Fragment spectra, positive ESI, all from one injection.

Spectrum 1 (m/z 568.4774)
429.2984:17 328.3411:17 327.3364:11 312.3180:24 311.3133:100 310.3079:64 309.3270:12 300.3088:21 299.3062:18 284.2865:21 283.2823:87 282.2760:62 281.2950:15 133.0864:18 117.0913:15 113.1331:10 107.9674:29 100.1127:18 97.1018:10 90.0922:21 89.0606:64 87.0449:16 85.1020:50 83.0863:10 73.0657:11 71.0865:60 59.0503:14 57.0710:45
Tentative composition C30H66NO8+. It comes off at 1005 s.

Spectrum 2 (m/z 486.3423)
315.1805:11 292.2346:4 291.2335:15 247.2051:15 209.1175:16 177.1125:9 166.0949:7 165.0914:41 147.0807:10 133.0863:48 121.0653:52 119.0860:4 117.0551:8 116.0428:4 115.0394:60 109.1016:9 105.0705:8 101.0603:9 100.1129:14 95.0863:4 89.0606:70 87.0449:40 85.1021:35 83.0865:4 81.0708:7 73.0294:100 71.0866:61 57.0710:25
Likely formula C26H44O7 ([M+NH4]+, ion C26H48NO7+). Estimated probability 0.77. It comes off at 1010 s.
Peaks: 57.0710 = C4H9+ | 71.0866 = C5H11+ | 73.0294 = C3H5O2+ | 81.0708 = C6H9+ | 85.1021 = C6H13+ | 87.0449 = C4H7O2+ | 95.0863 = C7H11+ | 101.0603 = C5H9O2+ | 105.0705 = C8H9+ | 109.1016 = C8H13+ | 115.0394 = C5H7O3+ | 117.0551 = C5H9O3+ | 121.0653 = C8H9O+ | 147.0807 = C10H11O+ | 165.0914 = C10H13O2+ | 209.1175 = C12H17O3+ | 291.2335 = C19H31O2+ | 315.1805 = C16H27O6+

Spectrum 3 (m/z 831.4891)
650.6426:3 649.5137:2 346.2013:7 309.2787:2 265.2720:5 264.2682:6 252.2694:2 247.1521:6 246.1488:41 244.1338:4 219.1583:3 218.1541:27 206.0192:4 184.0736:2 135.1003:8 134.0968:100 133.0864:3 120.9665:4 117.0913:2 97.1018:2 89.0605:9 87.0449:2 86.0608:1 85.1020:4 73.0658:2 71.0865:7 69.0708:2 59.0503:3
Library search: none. No formula scored well. Low-mass fragments fit 134.0968 C9H12N+, 89.0605 C4H9O2+, 71.0865 C5H11+. It comes off at 1010 s.

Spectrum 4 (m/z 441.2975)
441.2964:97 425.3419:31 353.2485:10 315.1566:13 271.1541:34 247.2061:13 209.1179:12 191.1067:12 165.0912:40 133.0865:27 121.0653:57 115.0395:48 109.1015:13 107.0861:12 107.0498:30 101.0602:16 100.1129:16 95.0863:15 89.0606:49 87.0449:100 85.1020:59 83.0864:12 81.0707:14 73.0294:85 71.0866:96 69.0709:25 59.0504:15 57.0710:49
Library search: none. No formula scored well. Low-mass fragments fit 133.0865 C6H13O3+, 121.0653 C8H9O+, 115.0395 C5H7O3+, 109.1015 C8H13+, 107.0861 C8H11+, 107.0498 C7H7O+, 101.0602 C5H9O2+, 100.1129 C6H14N+, 95.0863 C7H11+, 89.0606 C4H9O2+, 87.0449 C4H7O2+, 85.1020 C6H13+, 83.0864 C6H11+, 81.0707 C6H9+, 73.0294 C3H5O2+, 69.0709 C5H9+. Commonly read as 133.0865 (polyethylene glycol unit), 89.0606 (polyethylene glycol unit), though other structures fit. It comes off at 1011 s.

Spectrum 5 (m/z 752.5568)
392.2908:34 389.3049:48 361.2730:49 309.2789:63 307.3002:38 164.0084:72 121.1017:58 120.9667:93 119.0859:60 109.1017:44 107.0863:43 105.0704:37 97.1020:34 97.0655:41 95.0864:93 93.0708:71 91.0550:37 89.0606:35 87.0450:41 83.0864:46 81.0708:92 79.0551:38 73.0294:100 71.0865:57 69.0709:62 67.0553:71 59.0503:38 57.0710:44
Probably PE O-36:2, C41H80NO7P, as [M+Na]+. Another ion of the same compound would help confirm this. Estimated probability 0.84. It comes off at 1002 s.
Peaks: 57.0710 = C4H9+ | 59.0503 = C3H7O+ | 67.0553 = C5H7+ | 69.0709 = C5H9+ | 71.0865 = C5H11+ | 73.0294 = C3H5O2+ | 79.0551 = C6H7+ | 81.0708 = C6H9+ | 83.0864 = C6H11+ | 87.0450 = C4H7O2+ | 91.0550 = C7H7+ | 93.0708 = C7H9+ | 95.0864 = C7H11+ | 97.0655 = C6H9O+ | 97.1020 = C7H13+ | 105.0704 = C8H9+ | 107.0863 = C8H11+ | 109.1017 = C8H13+ | 119.0859 = C9H11+ | 121.1017 = C9H13+ | 164.0084 = C2H8NNaO4P+ | 307.3002 = C21H39O+ | 361.2730 = C21H38NaO3+

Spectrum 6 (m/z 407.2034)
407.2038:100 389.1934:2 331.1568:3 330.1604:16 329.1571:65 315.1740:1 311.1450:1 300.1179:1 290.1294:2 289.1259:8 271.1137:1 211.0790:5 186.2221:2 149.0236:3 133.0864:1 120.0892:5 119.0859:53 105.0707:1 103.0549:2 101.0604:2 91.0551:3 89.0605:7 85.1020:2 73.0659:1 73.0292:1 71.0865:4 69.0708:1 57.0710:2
Tentative composition C20H32NaO7+. This spectrum alone may not be enough to confirm it. Estimated probability 0.54. It comes off at 1004 s.
Peaks: 71.0865 = C5H11+ | 89.0605 = C4H9O2+ | 91.0551 = C7H7+ | 119.0859 = C9H11+ | 149.0236 = C8H5O3+ | 289.1259 = C11H22NaO7+ | 329.1571 = C14H26NaO7+ | 407.2038 = C20H32NaO7+ precursor

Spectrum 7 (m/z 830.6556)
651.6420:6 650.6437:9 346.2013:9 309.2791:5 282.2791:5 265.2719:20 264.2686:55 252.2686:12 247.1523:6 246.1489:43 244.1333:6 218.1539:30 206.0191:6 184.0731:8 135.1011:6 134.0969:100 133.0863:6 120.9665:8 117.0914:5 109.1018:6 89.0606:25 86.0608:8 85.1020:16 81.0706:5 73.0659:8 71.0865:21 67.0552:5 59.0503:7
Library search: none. No formula scored well. Low-mass fragments fit 134.0969 C9H12N+, 133.0863 C6H13O3+, 109.1018 C8H13+, 89.0606 C4H9O2+, 86.0608 C4H8NO+, 85.1020 C6H13+, 81.0706 C6H9+, 71.0865 C5H11+. Commonly read as 89.0606 (polyethylene glycol unit), though other structures fit. It comes off at 1009 s.

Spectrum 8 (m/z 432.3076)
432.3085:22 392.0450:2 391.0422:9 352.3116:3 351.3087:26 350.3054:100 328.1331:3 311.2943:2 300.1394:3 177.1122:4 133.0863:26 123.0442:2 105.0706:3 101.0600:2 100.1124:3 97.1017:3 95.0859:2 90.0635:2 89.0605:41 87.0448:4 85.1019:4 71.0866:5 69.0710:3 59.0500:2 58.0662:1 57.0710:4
Likely formula C24H43NO4 ([M+Na]+, ion C24H43NNaO4+). Likely class: Fatty Acyls. Another ion of the same compound would help confirm this. Estimated probability 0.89. It comes off at 1007 s.
Peaks: 71.0866 = C5H11+ | 432.3085 = C24H43NNaO4+ precursor

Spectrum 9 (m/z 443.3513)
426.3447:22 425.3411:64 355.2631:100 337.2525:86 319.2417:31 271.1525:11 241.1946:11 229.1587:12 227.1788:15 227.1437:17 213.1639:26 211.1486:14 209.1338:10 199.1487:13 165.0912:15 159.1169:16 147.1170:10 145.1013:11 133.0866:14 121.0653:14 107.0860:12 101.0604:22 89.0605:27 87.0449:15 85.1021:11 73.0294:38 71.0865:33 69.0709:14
Likely CC(C)C(C)OC(=O)CCC(C)C1CCC2C3C(O)CC4CC(O)CCC4(C)C3CC(O)C12C or a close isomer (C29H50O5, [M+H-2H2O]+). Likely class: Steroids and steroid derivatives. Estimated probability 0.71. It comes off at 1006 s.
Peaks: 69.0709 = C5H9+ | 71.0865 = C5H11+ | 73.0294 = C3H5O2+ | 85.1021 = C6H13+ | 87.0449 = C4H7O2+ | 101.0604 = C5H9O2+ | 107.0860 = C8H11+ | 121.0653 = C8H9O+ | 145.1013 = C11H13+ | 147.1170 = C11H15+ | 159.1169 = C12H15+ | 165.0912 = C10H13O2+ | 199.1487 = C15H19+ | 209.1338 = C16H17+ | 211.1486 = C16H19+ | 213.1639 = C16H21+ | 227.1437 = C16H19O+ | 229.1587 = C16H21O+ | 355.2631 = C24H35O2+ | 425.3411 = C29H45O2+
Possible structures for C29H50O5 [M+H-2H2O]+ (probability): CC(C)C(C)OC(=O)CCC(C)C1CCC2C3C(O)CC4CC(O)CCC4(C)C3CC(O)C12C 0.23 | CCCCCOC(=O)CCC(C)C1CCC2C3C(O)CC4CC(O)CCC4(C)C3CC(O)C12C 0.16 | not listed 0.61

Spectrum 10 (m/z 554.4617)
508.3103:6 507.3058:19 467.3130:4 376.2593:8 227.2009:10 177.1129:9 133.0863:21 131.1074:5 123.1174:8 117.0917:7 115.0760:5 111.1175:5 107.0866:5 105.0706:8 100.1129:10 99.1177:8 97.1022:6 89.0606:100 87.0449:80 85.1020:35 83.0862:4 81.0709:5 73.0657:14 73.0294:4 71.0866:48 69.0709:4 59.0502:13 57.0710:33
[M+NH4]+ of C29H60O8; a weak lead is CCCCCCCCCCCCCCCOCCOCCOCCOCCOCCOCCOCCO or something close to it. Likely class: Organooxygen compounds. Estimated probability 0.52. It comes off at 1004 s.
Peaks: 57.0710 = C4H9+ | 59.0502 = C3H7O+ | 69.0709 = C5H9+ | 71.0866 = C5H11+ | 73.0294 = C3H5O2+ | 73.0657 = C4H9O+ | 81.0709 = C6H9+ | 83.0862 = C6H11+ | 85.1020 = C6H13+ | 87.0449 = C4H7O2+ | 97.1022 = C7H13+ | 99.1177 = C7H15+ | 105.0706 = C8H9+ | 107.0866 = C8H11+ | 111.1175 = C8H15+ | 115.0760 = C6H11O2+ | 117.0917 = C6H13O2+ | 123.1174 = C9H15+ | 131.1074 = C7H15O2+ | 227.2009 = C14H27O2+
Possible structures for C29H60O8 [M+NH4]+ (probability): CCCCCCCCCCCCOCC(C)OCC(C)OCC(C)OCCOCCOCCOCCO 0.19 | CCCCCCCCCCCCCOCC(C)OCC(C)OCCOCCOCCOCCOCCO 0.05 | CCCCCCCCCCCCOCCOCCOCCOCCOCCOCCOCCOC(C)C 0.05 | CCCCCCCCCCCCCCCOCCOCCOCCOCCOCCOCCOCCO 0.04 | not listed 0.67

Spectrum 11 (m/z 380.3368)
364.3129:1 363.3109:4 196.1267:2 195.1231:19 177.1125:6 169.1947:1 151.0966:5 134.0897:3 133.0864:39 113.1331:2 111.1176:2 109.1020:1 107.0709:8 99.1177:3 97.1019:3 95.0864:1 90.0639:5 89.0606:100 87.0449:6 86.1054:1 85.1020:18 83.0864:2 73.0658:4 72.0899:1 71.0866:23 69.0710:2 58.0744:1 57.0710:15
Likely 3,6,9,12-Tetraoxatetracosan-1-ol, CCCCCCCCCCCCOCCOCCOCCOCCO or a close isomer (C20H42O5, [M+NH4]+). Likely class: Organooxygen compounds. Estimated probability 0.80. It comes off at 1002 s.
Peaks: 57.0710 = C4H9+ | 71.0866 = C5H11+ | 85.1020 = C6H13+ | 87.0449 = C4H7O2+ | 107.0709 = C4H11O3+ | 151.0966 = C6H15O4+ | 195.1231 = C8H19O5+
Possible structures for C20H42O5 [M+NH4]+ (probability): 3,6,9,12-Tetraoxatetracosan-1-ol, CCCCCCCCCCCCOCCOCCOCCOCCO 0.80 | 2-[2-[2-[2-(5-methylundecoxy)ethoxy]ethoxy]ethoxy]ethanol, CCCCCCC(C)CCCCOCCOCCOCCOCCO 0.05 | not listed 0.15

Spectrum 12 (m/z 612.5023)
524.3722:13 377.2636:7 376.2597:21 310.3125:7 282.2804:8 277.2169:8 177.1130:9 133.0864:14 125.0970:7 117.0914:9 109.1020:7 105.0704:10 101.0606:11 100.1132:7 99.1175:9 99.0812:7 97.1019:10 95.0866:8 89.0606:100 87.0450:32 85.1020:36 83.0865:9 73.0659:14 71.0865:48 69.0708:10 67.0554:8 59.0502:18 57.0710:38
[M+NH4]+ of C32H66O9; a weak lead is CCCCCCCCCCCCCCCCOCCOCCOCCOCCOCCOCCOCCOCCO or something close to it. Estimated probability 0.52. It comes off at 1005 s.
Peaks: 57.0710 = C4H9+ | 59.0502 = C3H7O+ | 67.0554 = C5H7+ | 69.0708 = C5H9+ | 71.0865 = C5H11+ | 73.0659 = C4H9O+ | 83.0865 = C6H11+ | 85.1020 = C6H13+ | 87.0450 = C4H7O2+ | 95.0866 = C7H11+ | 97.1019 = C7H13+ | 99.0812 = C6H11O+ | 99.1175 = C7H15+ | 101.0606 = C5H9O2+ | 105.0704 = C8H9+ | 109.1020 = C8H13+ | 117.0914 = C6H13O2+ | 125.0970 = C8H13O+ | 277.2169 = C18H29O2+ | 282.2804 = C18H36NO+ | 310.3125 = C20H40NO+
Possible structures for C32H66O9 [M+NH4]+ (probability): CCCCCCCCCCCCCCCCOCCOCCOCCOCCOCCOCCOCCOCCO 0.24 | CCCCCCCCCCCCCCOCC(C)OCC(C)OCCOCCOCCOCCOCCOCCO 0.08 | CCCCCCCCCCCCCCCOCC(C)OCCOCCOCCOCCOCCOCCOCCO 0.03 | not listed 0.65

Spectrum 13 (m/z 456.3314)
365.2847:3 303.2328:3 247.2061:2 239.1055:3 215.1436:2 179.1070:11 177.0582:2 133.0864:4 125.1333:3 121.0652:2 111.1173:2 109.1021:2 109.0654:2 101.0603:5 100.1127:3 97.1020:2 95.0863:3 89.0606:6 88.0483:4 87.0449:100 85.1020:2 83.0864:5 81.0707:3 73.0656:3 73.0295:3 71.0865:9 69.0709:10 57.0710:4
Likely formula C25H42O6 ([M+NH4]+, ion C25H46NO6+). Estimated probability 0.75. It comes off at 1010 s.
Peaks: 57.0710 = C4H9+ | 69.0709 = C5H9+ | 71.0865 = C5H11+ | 83.0864 = C6H11+ | 87.0449 = C4H7O2+ | 101.0603 = C5H9O2+ | 179.1070 = C11H15O2+

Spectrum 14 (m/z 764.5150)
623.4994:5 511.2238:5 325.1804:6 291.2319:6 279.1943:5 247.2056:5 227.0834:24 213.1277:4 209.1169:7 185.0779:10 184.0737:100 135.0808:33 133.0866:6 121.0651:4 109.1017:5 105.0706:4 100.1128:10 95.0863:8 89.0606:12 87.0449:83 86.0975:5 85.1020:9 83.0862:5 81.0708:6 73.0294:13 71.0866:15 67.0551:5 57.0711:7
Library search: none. No formula scored well. Low-mass fragments fit 135.0808 C9H11O+, 133.0866 C6H13O3+, 100.1128 C6H14N+, 95.0863 C7H11+, 89.0606 C4H9O2+, 87.0449 C4H7O2+, 85.1020 C6H13+, 81.0708 C6H9+, 73.0294 C3H5O2+, 67.0551 C5H7+. It comes off at 1004 s.

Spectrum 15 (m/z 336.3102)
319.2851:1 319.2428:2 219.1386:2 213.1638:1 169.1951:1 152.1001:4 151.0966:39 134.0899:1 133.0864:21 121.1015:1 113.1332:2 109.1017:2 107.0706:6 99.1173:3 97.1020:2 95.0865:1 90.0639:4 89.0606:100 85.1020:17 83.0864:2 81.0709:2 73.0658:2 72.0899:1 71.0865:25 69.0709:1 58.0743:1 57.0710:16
Likely Triethylene Glycol Monododecyl Ether, CCCCCCCCCCCCOCCOCCOCCO or a close isomer (C18H38O4, [M+NH4]+). Likely class: Organooxygen compounds. Estimated probability 0.79. It comes off at 1004 s.
Peaks: 57.0710 = C4H9+ | 71.0865 = C5H11+ | 85.1020 = C6H13+ | 107.0706 = C4H11O3+ | 151.0966 = C6H15O4+
Possible structures for C18H38O4 [M+NH4]+ (probability): Triethylene Glycol Monododecyl Ether, CCCCCCCCCCCCOCCOCCOCCO 0.79 | 2-[2-[2-(10-methylundecoxy)ethoxy]ethoxy]ethanol, CC(C)CCCCCCCCCOCCOCCOCCO 0.03 | not listed 0.18

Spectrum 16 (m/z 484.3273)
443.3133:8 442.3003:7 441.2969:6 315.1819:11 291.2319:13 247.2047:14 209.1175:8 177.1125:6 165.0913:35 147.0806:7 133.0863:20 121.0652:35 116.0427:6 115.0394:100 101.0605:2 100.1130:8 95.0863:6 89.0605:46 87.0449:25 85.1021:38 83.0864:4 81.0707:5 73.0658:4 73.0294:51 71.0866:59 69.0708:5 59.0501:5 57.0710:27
Likely formula C26H42O7 ([M+NH4]+, ion C26H46NO7+). Estimated probability 0.79. It comes off at 1011 s.
Peaks: 57.0710 = C4H9+ | 59.0501 = C3H7O+ | 69.0708 = C5H9+ | 71.0866 = C5H11+ | 73.0294 = C3H5O2+ | 73.0658 = C4H9O+ | 81.0707 = C6H9+ | 83.0864 = C6H11+ | 85.1021 = C6H13+ | 87.0449 = C4H7O2+ | 95.0863 = C7H11+ | 115.0394 = C5H7O3+ | 121.0652 = C8H9O+ | 147.0806 = C10H11O+ | 165.0913 = C10H13O2+ | 209.1175 = C12H17O3+ | 291.2319 = C19H31O2+ | 315.1819 = C16H27O6+

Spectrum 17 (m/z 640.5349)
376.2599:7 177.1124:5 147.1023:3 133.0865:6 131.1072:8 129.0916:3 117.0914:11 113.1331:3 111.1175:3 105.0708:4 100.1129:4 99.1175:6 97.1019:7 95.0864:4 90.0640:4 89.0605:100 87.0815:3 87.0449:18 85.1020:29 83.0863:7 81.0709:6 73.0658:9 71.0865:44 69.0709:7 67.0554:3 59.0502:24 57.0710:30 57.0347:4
[M+NH4]+ of C34H70O9; a weak lead is CCCCCCCCCCCCCCCCCCOCCOCCOCCOCCOCCOCCOCCOCCO or something close to it. Likely class: Organooxygen compounds. Estimated probability 0.59. It comes off at 1005 s.
Peaks: 57.0710 = C4H9+ | 59.0502 = C3H7O+ | 69.0709 = C5H9+ | 71.0865 = C5H11+ | 73.0658 = C4H9O+ | 81.0709 = C6H9+ | 83.0863 = C6H11+ | 85.1020 = C6H13+ | 87.0449 = C4H7O2+ | 95.0864 = C7H11+ | 97.1019 = C7H13+ | 99.1175 = C7H15+ | 105.0708 = C8H9+ | 117.0914 = C6H13O2+ | 131.1072 = C7H15O2+
Possible structures for C34H70O9 [M+NH4]+ (probability): CCCCCCCCCCCCCCCCCCOCCOCCOCCOCCOCCOCCOCCOCCO 0.59 | not listed 0.41

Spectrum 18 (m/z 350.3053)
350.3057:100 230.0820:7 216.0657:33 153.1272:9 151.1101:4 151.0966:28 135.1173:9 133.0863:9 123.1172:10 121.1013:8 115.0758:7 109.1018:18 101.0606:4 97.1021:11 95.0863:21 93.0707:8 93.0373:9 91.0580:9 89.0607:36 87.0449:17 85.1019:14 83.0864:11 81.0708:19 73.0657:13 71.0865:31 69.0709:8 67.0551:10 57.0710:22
Tentative composition C22H40NO2+. Estimated probability 0.87. It comes off at 1007 s.
Peaks: 57.0710 = C4H9+ | 67.0551 = C5H7+ | 69.0709 = C5H9+ | 71.0865 = C5H11+ | 73.0657 = C4H9O+ | 81.0708 = C6H9+ | 83.0864 = C6H11+ | 85.1019 = C6H13+ | 87.0449 = C4H7O2+ | 93.0707 = C7H9+ | 95.0863 = C7H11+ | 97.1021 = C7H13+ | 101.0606 = C5H9O2+ | 109.1018 = C8H13+ | 115.0758 = C6H11O2+ | 121.1013 = C9H13+ | 123.1172 = C9H15+ | 135.1173 = C10H15+ | 153.1272 = C10H17O+ | 350.3057 = C22H40NO2+ precursor

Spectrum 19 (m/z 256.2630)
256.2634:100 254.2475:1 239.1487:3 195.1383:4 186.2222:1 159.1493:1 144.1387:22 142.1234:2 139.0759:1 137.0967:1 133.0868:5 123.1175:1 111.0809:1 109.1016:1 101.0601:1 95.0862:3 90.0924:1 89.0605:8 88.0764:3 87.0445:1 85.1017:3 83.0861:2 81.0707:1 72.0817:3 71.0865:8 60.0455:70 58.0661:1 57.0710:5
Likely formula C16H33NO ([M+H]+, ion C16H34NO+). Estimated probability 0.74. It comes off at 1004 s.
Peaks: 57.0710 = C4H9+ | 60.0455 = C2H6NO+ | 71.0865 = C5H11+ | 72.0817 = C4H10N+ | 95.0862 = C7H11+ | 144.1387 = C8H18NO+ | 256.2634 = C16H34NO+ precursor
Possible structures for C16H33NO [M+H]+ (probability): N-tetradecylacetamide, CCCCCCCCCCCCCCNC(C)=O 0.16 | N-tetradecan-2-ylacetamide, CCCCCCCCCCCCC(C)NC(C)=O 0.04 | not listed 0.80

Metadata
Species: Fusarium fujikuroi
MS platform: Q Exactive
Medium: low-nitrogen ICI medium (6 mM NH4NO3)
Material: culture extract
Treatment: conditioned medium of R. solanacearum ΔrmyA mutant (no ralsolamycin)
Project: Fusarium
Accession: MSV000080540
